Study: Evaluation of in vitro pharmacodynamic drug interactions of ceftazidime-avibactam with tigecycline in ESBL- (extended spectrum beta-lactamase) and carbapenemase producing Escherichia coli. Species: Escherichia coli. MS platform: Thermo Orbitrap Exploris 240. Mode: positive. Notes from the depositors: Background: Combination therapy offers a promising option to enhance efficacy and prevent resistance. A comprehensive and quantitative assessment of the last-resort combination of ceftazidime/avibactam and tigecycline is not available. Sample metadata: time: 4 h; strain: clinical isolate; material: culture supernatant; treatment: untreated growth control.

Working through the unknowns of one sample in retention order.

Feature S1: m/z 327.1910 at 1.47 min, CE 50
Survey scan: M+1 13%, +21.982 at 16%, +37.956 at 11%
55.0543 -> 143 (C4H7+);
69.0697 -> 208 (C5H9+);
70.0650 -> 539 (C4H8N+);
72.0807 -> 206 (C4H10N+);
82.0651 -> 91 (C5H8N+);
84.0443 -> 76 (C4H6NO+);
86.0965 -> 223 (C5H12N+);
89.0598 -> 220 (C4H9O2+);
96.0443 -> 78 (C5H6NO+);
97.0287 -> 242 (C5H5O2+);
98.0604 -> 80 (C5H8NO+);
114.0546 -> 729 (C5H8NO2+);
126.0550 -> 190 (C6H8NO2+);
139.1234 -> 101 (C8H15N2+);
140.1072 -> 86 (C8H14NO+);
167.0722 -> 66;
168.0832 -> 141;
168.1017 -> 999 (C9H14NO2+);
182.1173 -> 746 (C10H16NO2+);
186.0916 -> 92;
264.2363 -> 64
-> Best ion formula, uncertain: C16H27N2O5+. Estimated probability 0.65.

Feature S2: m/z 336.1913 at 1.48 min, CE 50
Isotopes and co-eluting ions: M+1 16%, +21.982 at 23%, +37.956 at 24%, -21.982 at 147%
52.8087 -> 87;
72.0808 -> 448 (C4H10N+);
96.2234 -> 87;
116.7970 -> 104;
120.0809 -> 999 (C8H10N+);
168.5678 -> 72;
228.4066 -> 536;
228.4382 -> 199;
235.4735 -> 78
-> Best ion formula, uncertain: C17H26N3O4+. Estimated probability 0.83.
Candidates for C17H25N3O4 [M+H]+, with the chance of each: Phe-Val-Ala, CC(NC(=O)C(NC(=O)C(N)Cc1ccccc1)C(C)C)C(=O)O 0.07 | Phe-Ala-Val, CC(NC(=O)C(N)Cc1ccccc1)C(=O)NC(C(=O)O)C(C)C 0.04 | not listed 0.89

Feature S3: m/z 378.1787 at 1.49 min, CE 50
53.0769 -> 225;
82.0651 -> 468 (C5H8N+);
110.0715 -> 888 (C5H8N3+);
156.0767 -> 704 (C6H10N3O2+);
158.0605 -> 414 (C10H8NO+);
195.1484 -> 999 (C11H19N2O+);
201.1016 -> 345 (C12H13N2O+);
209.1932 -> 275;
219.1483 -> 450 (C13H19N2O+);
233.1663 -> 256 (C14H26K+)
-> Best ion formula, uncertain: C17H29KN3O4+. Another ion of the same compound would help confirm this. Estimated probability 0.61. The spectrum may be mixed.

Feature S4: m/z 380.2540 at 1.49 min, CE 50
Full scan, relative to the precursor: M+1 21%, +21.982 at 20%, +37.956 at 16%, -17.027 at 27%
70.0649 -> 281 (C4H8N+);
136.0761 -> 644 (C8H10NO+);
150.0908 -> 999 (C9H12NO+);
153.1025 -> 236 (C8H13N2O+);
167.1177 -> 377 (C9H15N2O+);
221.1404 -> 168;
221.1630 -> 745;
235.1800 -> 430 (C14H23N2O+);
357.2766 -> 157
-> Best ion formula, uncertain: C20H34N3O4+. Estimated probability 0.68.

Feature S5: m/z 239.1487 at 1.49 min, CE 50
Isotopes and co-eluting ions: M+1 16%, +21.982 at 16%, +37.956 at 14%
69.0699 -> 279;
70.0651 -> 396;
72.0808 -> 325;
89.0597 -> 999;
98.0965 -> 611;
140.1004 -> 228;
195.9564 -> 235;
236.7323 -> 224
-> Fragments with one fitting formula: 98.0965 C6H12N+, 89.0597 C4H9O2+, 72.0808 C4H10N+, 70.0651 C4H8N+. Possible markers: 89.0597 (polyethylene glycol unit), 70.0651 (proline immonium).

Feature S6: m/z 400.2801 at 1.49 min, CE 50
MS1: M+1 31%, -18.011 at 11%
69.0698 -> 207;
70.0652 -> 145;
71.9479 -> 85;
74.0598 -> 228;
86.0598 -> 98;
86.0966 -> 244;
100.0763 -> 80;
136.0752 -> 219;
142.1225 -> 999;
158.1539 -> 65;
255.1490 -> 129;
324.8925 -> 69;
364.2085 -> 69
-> Candidate ion formulas, none certain: C20H38N3O5+ 0.89. The first would be C20H37N3O5 as [M+H]+. Under C20H38N3O5+: fragments: 158.1539 C9H20NO+, 142.1225 C8H16NO+, 136.0752 C8H10NO+, 100.0763 C5H10NO+, 86.0966 C5H12N+, 86.0598 C4H8NO+, 74.0598 C3H8NO+, 70.0652 C4H8N+, 69.0698 C5H9+.

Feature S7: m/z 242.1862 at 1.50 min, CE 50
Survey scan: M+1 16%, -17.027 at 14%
54.0337 -> 170 (C3H4N+);
55.0542 -> 94 (C4H7+);
56.0576 -> 61;
69.0698 -> 171 (C5H9+);
70.0652 -> 242 (C4H8N+);
71.0685 -> 120;
82.0650 -> 887 (C5H8N+);
83.0682 -> 623;
84.0807 -> 440 (C5H10N+);
85.0392 -> 265 (C3H5N2O+);
86.0962 -> 472 (C5H12N+);
96.0806 -> 96 (C6H10N+);
112.0755 -> 181 (C6H10NO+);
113.0346 -> 80 (C4H5N2O2+);
113.1070 -> 228 (C6H13N2+);
127.0867 -> 97 (C6H11N2O+);
129.1022 -> 67 (C6H13N2O+);
139.0869 -> 103 (C7H11N2O+);
140.0901 -> 105;
141.1024 -> 297 (C7H13N2O+);
152.1436 -> 151 (C10H18N+ loss of C2H6N2O2);
168.1570 -> 176;
178.1423 -> 75;
195.1488 -> 97 (C11H19N2O+ loss of CH5NO);
196.1524 -> 999;
197.1650 -> 196 (C11H21N2O+ loss of CH3NO);
225.1593 -> 750 (C12H21N2O2+ loss of NH3);
242.1865 -> 159 (C12H24N3O2+ precursor)
-> Best ion formula, uncertain: C12H24N3O2+. Estimated probability 0.54.
Candidates for C12H23N3O2 [M+H]+, with the chance of each: 3-(4-aminobutyl)-6-(2-methylpropyl)piperazine-2,5-dione, CC(C)CC1NC(=O)C(CCCCN)NC1=O 0.18 | 3-(4-aminobutyl)-6-[(2S)-butan-2-yl]piperazine-2,5-dione, CCC(C)C1NC(=O)C(CCCCN)NC1=O (in silico) 0.03 | not listed 0.79

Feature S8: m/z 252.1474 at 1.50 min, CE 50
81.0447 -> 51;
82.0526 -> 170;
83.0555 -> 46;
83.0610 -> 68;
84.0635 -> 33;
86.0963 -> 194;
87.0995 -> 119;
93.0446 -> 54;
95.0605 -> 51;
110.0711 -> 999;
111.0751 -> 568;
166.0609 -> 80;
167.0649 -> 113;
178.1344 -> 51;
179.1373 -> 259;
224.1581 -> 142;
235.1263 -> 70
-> Fragments with one fitting formula: 110.0711 C5H8N3+, 95.0605 C5H7N2+, 93.0446 C5H5N2+, 86.0963 C5H12N+, 81.0447 C4H5N2+. Possible markers: 110.0711 (histidine immonium), 86.0963 (leucine or isoleucine immonium). The spectrum may be mixed.

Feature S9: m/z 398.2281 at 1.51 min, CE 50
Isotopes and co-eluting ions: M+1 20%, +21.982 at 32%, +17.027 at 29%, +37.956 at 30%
70.0650 -> 999 (C4H8N+);
72.0808 -> 102 (C4H10N+);
118.8893 -> 54;
126.0916 -> 268 (C7H12NO+);
136.0753 -> 104 (C8H10NO+);
142.1230 -> 66 (C8H16NO+);
205.1346 -> 100
-> Best ion formula, uncertain: C19H32N3O6+. Estimated probability 0.61.
Candidates for C19H31N3O6 [M+H]+, with the chance of each: CCCNC(=O)C1OC1C(=O)NC(C(=O)N1CCCC1C(=O)OC)C(C)CC 0.10 | not listed 0.90

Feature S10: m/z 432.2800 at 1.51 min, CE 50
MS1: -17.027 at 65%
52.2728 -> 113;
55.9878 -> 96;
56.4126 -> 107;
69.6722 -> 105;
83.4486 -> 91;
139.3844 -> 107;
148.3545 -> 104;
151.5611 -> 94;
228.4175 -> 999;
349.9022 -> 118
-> Best ion formula, uncertain: C18H42NO10+. This scan alone may not settle the call. Much of the strong signal is not assigned to this ion.

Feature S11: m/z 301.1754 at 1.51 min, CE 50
56.0496 -> 85 (C3H6N+);
58.0651 -> 116 (C3H8N+);
68.0494 -> 50 (C4H6N+);
69.0698 -> 101 (C5H9+);
70.0650 -> 90 (C4H8N+);
71.0730 -> 30;
72.0807 -> 64 (C4H10N+);
74.0600 -> 116 (C3H8NO+);
82.0651 -> 61 (C5H8N+);
85.0883 -> 36;
86.0599 -> 261 (C4H8NO+);
86.0967 -> 124 (C5H12N+);
98.0964 -> 42 (C6H12N+);
100.0755 -> 102 (C5H10NO+);
124.1123 -> 75 (C8H14N+);
126.0915 -> 42 (C7H12NO+);
142.1225 -> 999 (C8H16NO+);
154.1589 -> 84 (C10H20N+);
156.1380 -> 210 (C9H18NO+)
-> Best ion formula, uncertain: C14H25N2O5+. Estimated probability 0.82. The spectrum may be mixed.

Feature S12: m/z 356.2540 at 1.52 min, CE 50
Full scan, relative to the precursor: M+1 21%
55.0544 -> 61 (C4H7+);
56.0496 -> 95 (C3H6N+);
67.0545 -> 30;
69.0698 -> 214 (C5H9+);
70.0652 -> 44 (C4H8N+);
72.0807 -> 59 (C4H10N+);
84.0807 -> 295 (C5H10N+);
86.0963 -> 346 (C5H12N+);
98.0964 -> 999 (C6H12N+);
100.1121 -> 165 (C6H14N+);
112.1121 -> 170 (C7H14N+);
143.0815 -> 39;
169.1704 -> 45 (C10H21N2+);
183.1846 -> 149 (C11H23N2+);
197.1297 -> 35;
197.1655 -> 50 (C11H21N2O+);
211.1801 -> 120 (C12H23N2O+);
225.1001 -> 42;
243.1135 -> 36;
243.1714 -> 34
-> Ion C18H34N3O4+, likely [M+H]+ of C18H33N3O4; structure open. Class: Carboxylic acids and derivatives. Estimated probability 0.87.

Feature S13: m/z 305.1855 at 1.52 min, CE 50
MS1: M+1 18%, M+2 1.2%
56.0494 -> 402 (C3H6N+);
58.0650 -> 227 (C3H8N+);
69.0701 -> 85 (C5H9+);
70.0651 -> 78 (C4H8N+);
86.0964 -> 256 (C5H12N+);
91.0540 -> 563 (C7H7+);
92.0574 -> 262;
102.0551 -> 238 (C4H8NO2+);
103.0544 -> 103 (C8H7+);
105.0697 -> 194 (C8H9+);
112.0758 -> 42 (C6H10NO+);
112.1119 -> 815 (C7H14N+);
117.0573 -> 50;
118.0651 -> 126 (C8H8N+);
120.0805 -> 751 (C8H10N+);
128.0615 -> 42;
129.0700 -> 199 (C10H9+);
130.1227 -> 52 (C7H16NO+);
131.0730 -> 40;
146.0962 -> 967 (C10H12N+);
158.1173 -> 999 (C8H16NO2+);
192.1017 -> 72 (C11H14NO2+);
212.2381 -> 46;
213.2392 -> 120
-> Best ion formula, uncertain: C17H25N2O3+. Estimated probability 0.78.
Candidates, with the chance of each: Ethylaminobenzylmethylcarbonyl group, CCCCC(C(=O)O)N1CCNC(Cc2ccccc2)C1=O as [M+H]+ 0.22 | CC(C)CC(NCCNC(Cc1ccccc1)C(=O)O)C(=O)O as [M+H-H2O]+ (in silico) 0.04 | not listed 0.74

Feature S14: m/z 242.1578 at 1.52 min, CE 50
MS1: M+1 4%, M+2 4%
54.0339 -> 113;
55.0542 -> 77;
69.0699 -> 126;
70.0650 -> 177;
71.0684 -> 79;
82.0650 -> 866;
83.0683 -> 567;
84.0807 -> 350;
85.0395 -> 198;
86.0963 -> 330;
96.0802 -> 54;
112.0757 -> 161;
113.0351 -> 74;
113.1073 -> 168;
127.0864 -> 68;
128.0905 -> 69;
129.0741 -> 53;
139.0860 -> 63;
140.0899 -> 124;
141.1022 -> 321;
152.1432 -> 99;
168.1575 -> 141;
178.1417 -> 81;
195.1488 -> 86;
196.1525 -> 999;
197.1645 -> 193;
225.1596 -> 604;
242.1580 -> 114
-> The ion is C12H21N2O3+. Class: Carboxylic acids and derivatives. What was isolated is the M+1 isotope of that ion. Estimated probability 0.97.

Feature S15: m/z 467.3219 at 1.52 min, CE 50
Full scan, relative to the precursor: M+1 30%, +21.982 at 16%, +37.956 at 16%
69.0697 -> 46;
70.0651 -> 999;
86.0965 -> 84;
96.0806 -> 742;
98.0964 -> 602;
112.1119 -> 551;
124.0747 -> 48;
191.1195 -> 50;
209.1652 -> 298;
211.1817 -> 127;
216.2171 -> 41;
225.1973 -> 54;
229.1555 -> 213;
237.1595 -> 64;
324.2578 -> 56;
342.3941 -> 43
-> Candidate ion formulas, none certain: C24H43N4O5+ 0.77. The first would be C24H42N4O5 as [M+H]+. Under C24H43N4O5+: main product ions: 237.1595 C13H21N2O2+, 209.1652 C12H21N2O+, 124.0747 C7H10NO+, 112.1119 C7H14N+, 98.0964 C6H12N+, 96.0806 C6H10N+, 86.0965 C5H12N+, 70.0651 C4H8N+, 69.0697 C5H9+.

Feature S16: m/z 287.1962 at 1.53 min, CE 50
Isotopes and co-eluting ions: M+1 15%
55.0541 -> 114 (C4H7+);
56.0495 -> 122 (C3H6N+);
58.0650 -> 120 (C3H8N+);
69.0698 -> 228 (C5H9+);
70.0651 -> 103 (C4H8N+);
71.0728 -> 61;
72.0444 -> 41 (C3H6NO+);
72.0804 -> 110 (C4H10N+);
74.0600 -> 231 (C3H8NO+);
82.0651 -> 66 (C5H8N+);
84.0806 -> 41 (C5H10N+);
85.0886 -> 38;
86.0600 -> 158 (C4H8NO+);
86.0964 -> 81 (C5H12N+);
93.0699 -> 45 (C7H9+);
95.0733 -> 38;
100.0757 -> 56 (C5H10NO+);
108.0809 -> 70 (C7H10N+);
110.0962 -> 193 (C7H12N+);
112.1121 -> 38;
118.0863 -> 34;
120.0811 -> 36;
124.1121 -> 48 (C8H14N+);
128.1069 -> 952 (C7H14NO+);
140.1435 -> 87 (C9H18N+);
142.1225 -> 999 (C8H16NO+)
-> Ion C14H27N2O4+, likely [M+H]+ of C14H26N2O4; structure open. Class: Carboxylic acids and derivatives. Estimated probability 0.82.

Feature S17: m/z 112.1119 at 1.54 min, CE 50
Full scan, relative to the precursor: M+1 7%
44.0496 -> 238 (C2H6N+ loss of C5H8);
56.0493 -> 999 (C3H6N+ loss of C4H8);
59.9459 -> 98;
69.0699 -> 389 (C5H9+ loss of C2H5N);
70.0649 -> 474 (C4H8N+ loss of C3H6);
77.0813 -> 106;
77.9408 -> 97;
82.0679 -> 101;
84.0808 -> 141 (C5H10N+ loss of C2H4);
95.0604 -> 224;
112.1118 -> 308 (C7H14N+ precursor)
-> Ion C7H14N+, likely [M+H]+ of C7H13N; structure open. Estimated probability 0.82.

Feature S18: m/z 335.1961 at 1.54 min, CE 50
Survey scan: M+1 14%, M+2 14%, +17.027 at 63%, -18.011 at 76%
58.0650 -> 875 (C3H8N+);
70.0649 -> 408 (C4H8N+);
71.0729 -> 441;
86.0964 -> 539 (C5H12N+);
91.0538 -> 365 (C7H7+);
105.0702 -> 779 (C8H9+);
119.0723 -> 427 (C8H9N+•);
120.0809 -> 538 (C8H10N+);
132.0802 -> 769 (C9H10N+);
142.1229 -> 999 (C8H16NO+);
158.0960 -> 991 (C11H12N+);
176.1049 -> 564;
176.1210 -> 354;
188.1437 -> 839 (C13H18N+);
206.1428 -> 290
-> Best ion formula, uncertain: C18H27N2O4+. Estimated probability 0.64.

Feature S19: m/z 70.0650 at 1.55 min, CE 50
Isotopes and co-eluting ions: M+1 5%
41.0385 -> 6 (C3H5+ loss of CH3N);
43.0542 -> 9 (C3H7+ loss of HCN);
68.0496 -> 9;
70.0650 -> 999 (C4H8N+ precursor)
-> The ion is C4H8N+. Estimated probability 0.99.
